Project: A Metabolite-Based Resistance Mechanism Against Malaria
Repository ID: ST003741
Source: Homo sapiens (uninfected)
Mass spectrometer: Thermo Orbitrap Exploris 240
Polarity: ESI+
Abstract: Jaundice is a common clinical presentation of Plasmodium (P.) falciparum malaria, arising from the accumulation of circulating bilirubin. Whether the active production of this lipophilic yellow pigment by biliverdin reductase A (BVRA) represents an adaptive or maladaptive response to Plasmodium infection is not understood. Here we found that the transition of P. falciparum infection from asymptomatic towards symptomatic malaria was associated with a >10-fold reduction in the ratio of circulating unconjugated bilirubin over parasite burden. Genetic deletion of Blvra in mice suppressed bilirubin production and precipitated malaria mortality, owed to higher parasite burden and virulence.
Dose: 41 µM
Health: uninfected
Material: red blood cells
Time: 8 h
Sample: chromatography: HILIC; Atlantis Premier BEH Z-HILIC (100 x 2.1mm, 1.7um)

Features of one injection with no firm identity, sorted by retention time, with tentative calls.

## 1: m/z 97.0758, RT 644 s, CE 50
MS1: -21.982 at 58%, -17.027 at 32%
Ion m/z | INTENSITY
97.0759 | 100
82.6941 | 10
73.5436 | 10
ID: Ion formula C5H9N2+; adduct and structure open. This scan alone may not settle the call.

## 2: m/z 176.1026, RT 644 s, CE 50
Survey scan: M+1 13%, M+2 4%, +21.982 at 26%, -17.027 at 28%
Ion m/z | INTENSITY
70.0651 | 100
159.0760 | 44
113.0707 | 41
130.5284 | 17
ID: [M+H]+ of C6H13N3O3, probably Citrulline, NC(=O)NCCCC(N)C(=O)O. Likely class: Carboxylic acids and derivatives.
Peak assignments: m/z 70.0651 C4H8N+ | m/z 113.0707 C5H9N2O+ (CH5NO2 lost) | m/z 159.0760 C6H11N2O3+ (NH3 lost)
Structure candidates for C6H13N3O3 [M+H]+, most likely first: Citrulline, NC(=O)NCCCC(N)C(=O)O, p=80% | none of these, p=20%

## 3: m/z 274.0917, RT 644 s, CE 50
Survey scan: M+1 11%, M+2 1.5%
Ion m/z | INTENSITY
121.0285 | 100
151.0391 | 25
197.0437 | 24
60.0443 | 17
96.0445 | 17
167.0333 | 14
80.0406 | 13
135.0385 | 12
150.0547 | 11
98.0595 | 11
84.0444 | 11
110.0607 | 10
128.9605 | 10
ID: [M+H-H2O]+ of C11H17NO8, probably 5-N-Acetyl-2-deoxy-2,3-didehydro-neuraminic acid, CC(=O)NC1C(O)C=C(C(=O)O)OC1C(O)C(O)CO. Likely class: Carboxylic acids and derivatives.
Peak assignments: m/z 60.0443 C2H6NO+ | m/z 84.0444 C4H6NO+ | m/z 96.0445 C5H6NO+ | m/z 98.0595 C5H8NO+ | m/z 110.0607 C6H8NO+ | m/z 121.0285 C7H5O2+ | m/z 150.0547 C8H8NO2+ | m/z 151.0391 C8H7O3+ | m/z 167.0333 C8H7O4+ | m/z 197.0437 C9H9O5+ (C2H7NO2 lost)
Structure candidates for C11H17NO8 [M+H-H2O]+, most likely first: 5-N-Acetyl-2-deoxy-2,3-didehydro-neuraminic acid, CC(=O)NC1C(O)C=C(C(=O)O)OC1C(O)C(O)CO, p=71% | CC(=O)NC1C2CC(O)(OC1C(O)C(O)CO)C(=O)O2, p=4% | none of these, p=25%

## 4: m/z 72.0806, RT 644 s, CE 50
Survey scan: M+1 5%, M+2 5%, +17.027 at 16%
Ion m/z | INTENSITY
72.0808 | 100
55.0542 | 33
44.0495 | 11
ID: Ion C4H10N+, likely [M+H]+ of C4H9N; structure open.
Peak assignments: m/z 44.0495 C2H6N+ (C2H4 lost) | m/z 55.0542 C4H7+ (NH3 lost) | m/z 72.0808 C4H10N+ (precursor)
Structure candidates, most likely first: Pyrrolidine, C1CCNC1 as [M+H]+, p=22% | 1-aminobutan-2-ol, CCC(O)CN as [M+H-H2O]+, p=3% | none of these, p=75%

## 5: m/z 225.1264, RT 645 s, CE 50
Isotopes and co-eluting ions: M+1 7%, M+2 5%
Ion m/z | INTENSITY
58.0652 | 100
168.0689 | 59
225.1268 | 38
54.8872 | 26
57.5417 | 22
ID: Ion formula C8H21N2O3S+; adduct and structure open. Likely class: Organic sulfonic acids and derivatives.
Peak assignments: m/z 58.0652 C3H8N+ | m/z 168.0689 C5H14NO3S+ (C3H7N lost) | m/z 225.1268 C8H21N2O3S+ (precursor)
Structure candidates for C8H21N2O3S [M]+, most likely first: 3-aminopropyl-dimethyl-(3-sulfopropyl)azanium, C[N+](C)(CCCN)CCCS(=O)(=O)O, p=30% | none of these, p=70%

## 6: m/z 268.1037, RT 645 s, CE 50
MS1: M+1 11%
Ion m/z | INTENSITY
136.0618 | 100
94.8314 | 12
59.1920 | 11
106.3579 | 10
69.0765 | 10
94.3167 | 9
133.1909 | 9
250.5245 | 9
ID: Ion formula C10H14N5O4+; adduct and structure open. This scan alone may not settle the call.
Peak assignments: m/z 136.0618 C5H6N5+
Structure candidates for C10H13N5O4 [M+H]+, most likely first: 2-(hydroxymethyl)-5-(2-imino-1H-purin-9-yl)oxolane-3,4-diol, N=c1nc2c(c[nH]1)ncn2C1OC(CO)C(O)C1O, p=14% | 2-(6-aminopurin-9-yl)oxane-3,4,5-triol, Nc1ncnc2c1ncn2C1OCC(O)C(O)C1O, p=4% | Adenosine, Nc1ncnc2c1ncn2C1OC(CO)C(O)C1O, p=4% | none of these, p=78%

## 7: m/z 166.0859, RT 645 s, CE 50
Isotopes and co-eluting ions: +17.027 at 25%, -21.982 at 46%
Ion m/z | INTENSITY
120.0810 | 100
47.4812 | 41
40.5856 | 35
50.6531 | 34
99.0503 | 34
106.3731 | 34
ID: Ion formula C9H12NO2+; adduct and structure open. This scan alone may not settle the call. Some main peaks are unassigned, so the spectrum may be mixed.

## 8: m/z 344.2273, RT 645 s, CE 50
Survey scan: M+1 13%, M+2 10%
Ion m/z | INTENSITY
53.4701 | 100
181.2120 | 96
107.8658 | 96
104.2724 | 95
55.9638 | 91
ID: Best ion formula, uncertain: C14H34NO8+. This scan alone may not settle the call. Some main peaks are unassigned, so the spectrum may be mixed.

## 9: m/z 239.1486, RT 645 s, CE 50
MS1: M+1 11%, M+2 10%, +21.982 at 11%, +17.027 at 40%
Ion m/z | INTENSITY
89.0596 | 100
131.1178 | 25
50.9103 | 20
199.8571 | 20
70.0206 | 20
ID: Ion C10H23O6+, likely [M+H]+ of C10H22O6; structure open.
Peak assignments: m/z 89.0596 C4H9O2+
Structure candidates for C10H22O6 [M+H]+, most likely first: pentaethylene glycol, OCCOCCOCCOCCOCCO, p=47% | none of these, p=53%

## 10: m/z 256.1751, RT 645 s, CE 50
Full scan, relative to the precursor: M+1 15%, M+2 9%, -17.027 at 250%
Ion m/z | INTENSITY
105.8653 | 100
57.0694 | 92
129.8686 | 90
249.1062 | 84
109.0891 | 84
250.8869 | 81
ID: Best ion formula, uncertain: C10H26NO6+. This ion alone may not settle the call. Some main peaks are unassigned, so the spectrum may be mixed.

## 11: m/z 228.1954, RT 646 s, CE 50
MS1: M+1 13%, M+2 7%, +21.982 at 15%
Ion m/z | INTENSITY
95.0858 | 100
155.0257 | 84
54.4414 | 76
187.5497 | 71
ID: Ion formula C13H26NO2+; adduct and structure open. This scan alone may not settle the call. Some main peaks are unassigned, so the spectrum may be mixed.

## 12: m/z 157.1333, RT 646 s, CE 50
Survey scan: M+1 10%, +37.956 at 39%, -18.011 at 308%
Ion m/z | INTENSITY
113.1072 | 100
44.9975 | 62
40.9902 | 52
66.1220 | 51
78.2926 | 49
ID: Best ion formula, uncertain: C8H17N2O+. Some main peaks are unassigned, so the spectrum may be mixed.

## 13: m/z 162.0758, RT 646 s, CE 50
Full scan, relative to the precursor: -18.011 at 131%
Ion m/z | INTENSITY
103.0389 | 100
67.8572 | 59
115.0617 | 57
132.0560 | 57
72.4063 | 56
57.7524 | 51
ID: Ion C6H12NO4+, likely [M+H]+ of C6H11NO4; structure open. Some main peaks are unassigned, so the spectrum may be mixed.

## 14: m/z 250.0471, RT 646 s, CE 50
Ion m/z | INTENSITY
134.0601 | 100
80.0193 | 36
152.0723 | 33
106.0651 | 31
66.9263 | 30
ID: Ion C8H13NO6P+, likely [M+H]+ of C8H12NO6P; structure open.
Peak assignments: m/z 106.0651 C7H8N+ | m/z 134.0601 C8H8NO+
Structure candidates for C8H12NO6P [M+H]+, most likely first: Pyridoxine phosphate, Cc1ncc(COP(=O)(O)O)c(CO)c1O, p=48% | CC1NC=C(COP(=O)(O)O)C(=CO)C1=O, p=6% | CC1=C(O)C(C=O)C(COP(=O)(O)O)C=N1, p=5% | none of these, p=41%

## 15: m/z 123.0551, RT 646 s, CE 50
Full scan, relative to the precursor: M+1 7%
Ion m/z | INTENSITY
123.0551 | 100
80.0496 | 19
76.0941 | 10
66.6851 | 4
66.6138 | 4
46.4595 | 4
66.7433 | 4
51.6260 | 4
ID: Ion formula C6H7N2O+; adduct and structure open. This scan alone may not settle the call.

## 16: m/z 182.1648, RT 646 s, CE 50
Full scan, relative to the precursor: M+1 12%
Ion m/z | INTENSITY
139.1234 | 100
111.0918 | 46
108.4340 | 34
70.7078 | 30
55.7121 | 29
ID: Ion formula C10H20N3+; adduct and structure open.
Peak assignments: m/z 111.0918 C6H11N2+ (C4H9N lost) | m/z 139.1234 C8H15N2+ (C2H5N lost)

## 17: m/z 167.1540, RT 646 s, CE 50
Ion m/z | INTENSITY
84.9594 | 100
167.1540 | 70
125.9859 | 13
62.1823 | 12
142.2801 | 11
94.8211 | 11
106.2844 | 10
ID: Likely inorganic or metal-containing ion. This scan alone may not settle the call. The spectrum may be mixed.

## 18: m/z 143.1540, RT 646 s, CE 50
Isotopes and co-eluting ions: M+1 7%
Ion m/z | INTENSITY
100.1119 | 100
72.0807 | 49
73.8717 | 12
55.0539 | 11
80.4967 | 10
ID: Ion formula C8H19N2+; adduct and structure open.
Peak assignments: m/z 55.0539 C4H7+ (C4H12N2 lost) | m/z 72.0807 C4H10N+ (C4H9N lost) | m/z 100.1119 C6H14N+ (C2H5N lost)

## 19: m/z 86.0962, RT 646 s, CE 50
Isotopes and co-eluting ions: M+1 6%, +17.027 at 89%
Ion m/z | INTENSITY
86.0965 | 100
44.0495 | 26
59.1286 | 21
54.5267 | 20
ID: Ion formula C5H12N+; adduct and structure open. This scan alone may not settle the call.

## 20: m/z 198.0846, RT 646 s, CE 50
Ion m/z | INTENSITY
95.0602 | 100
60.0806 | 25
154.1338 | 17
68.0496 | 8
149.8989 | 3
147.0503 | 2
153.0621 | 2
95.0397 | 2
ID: [M+Na]+ of C6H13N3O3, probably Citrulline, NC(=O)NCCCC(N)C(=O)O. Likely class: Carboxylic acids and derivatives. This ion alone may not settle the call. The spectrum may be mixed.
Peak assignments: m/z 60.0806 C3H10N+ | m/z 68.0496 C4H6N+ | m/z 95.0602 C5H7N2+

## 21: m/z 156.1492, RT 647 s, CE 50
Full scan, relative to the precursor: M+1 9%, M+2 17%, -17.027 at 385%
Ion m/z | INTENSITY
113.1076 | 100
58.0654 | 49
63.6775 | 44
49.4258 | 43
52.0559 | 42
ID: Ion C8H18N3+, likely [M+H]+ of C8H17N3; structure open.
Peak assignments: m/z 58.0654 C3H8N+ (C5H10N2 lost) | m/z 113.1076 C6H13N2+ (C2H5N lost)
Structure candidates for C8H17N3 [M+H]+, most likely first: 1-Ethyl-3-(3-dimethylaminopropyl)carbodiimide, CCN=C=NCCCN(C)C, p=41% | none of these, p=59%

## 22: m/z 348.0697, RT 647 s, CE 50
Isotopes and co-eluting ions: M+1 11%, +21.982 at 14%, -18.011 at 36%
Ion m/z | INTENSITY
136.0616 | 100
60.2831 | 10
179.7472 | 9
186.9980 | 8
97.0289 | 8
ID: Tentatively adenosine 5'-monophosphate, Nc1ncnc2c1ncn2C1OC(COP(=O)(O)O)C(O)C1O or a related isomer (C10H14N5O7P, [M+H]+).
Peak assignments: m/z 97.0289 C5H5O2+ | m/z 136.0616 C5H6N5+
Structure candidates for C10H14N5O7P [M+H]+, most likely first: adenosine 5'-monophosphate, Nc1ncnc2c1ncn2C1OC(COP(=O)(O)O)C(O)C1O, p=48% | 2'-Adenylic acid, Nc1ncnc2c1ncn2C1OC(CO)C(O)C1OP(=O)(O)O, p=11% | none of these, p=41%

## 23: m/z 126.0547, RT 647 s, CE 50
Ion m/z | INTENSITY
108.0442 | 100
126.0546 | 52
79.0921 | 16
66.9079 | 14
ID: Ion C6H8NO2+, likely [M+H]+ of C6H7NO2; structure open. The spectrum may be mixed.
Peak assignments: m/z 108.0442 C6H6NO+ (H2O lost) | m/z 126.0546 C6H8NO2+ (precursor)

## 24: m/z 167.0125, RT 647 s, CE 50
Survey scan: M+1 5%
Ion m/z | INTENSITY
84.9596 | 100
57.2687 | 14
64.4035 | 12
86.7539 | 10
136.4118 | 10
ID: Likely inorganic or metal-containing ion. This scan alone may not settle the call.

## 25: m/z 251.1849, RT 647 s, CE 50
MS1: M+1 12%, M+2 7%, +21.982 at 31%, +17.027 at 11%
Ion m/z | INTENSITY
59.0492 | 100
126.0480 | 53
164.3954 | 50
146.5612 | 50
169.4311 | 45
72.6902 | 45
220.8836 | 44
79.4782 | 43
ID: Best ion formula, uncertain: C12H27O5+. Some main peaks are unassigned, so the spectrum may be mixed.
